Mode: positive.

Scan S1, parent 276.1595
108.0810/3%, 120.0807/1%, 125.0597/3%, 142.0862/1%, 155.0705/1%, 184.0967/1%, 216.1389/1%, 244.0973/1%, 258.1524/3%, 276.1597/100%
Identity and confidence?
By mass alone: 155.0705 C8H11O3+, 142.0862 C7H12NO2+, 125.0597 C7H9O2+, 120.0807 C8H10N+, 108.0810 C7H10N+. Possible markers: 120.0807 (phenylalanine immonium). Retention 163 s.

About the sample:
Source given for the study: environmental samples
Mass spectrometer: Q Exactive
Sample: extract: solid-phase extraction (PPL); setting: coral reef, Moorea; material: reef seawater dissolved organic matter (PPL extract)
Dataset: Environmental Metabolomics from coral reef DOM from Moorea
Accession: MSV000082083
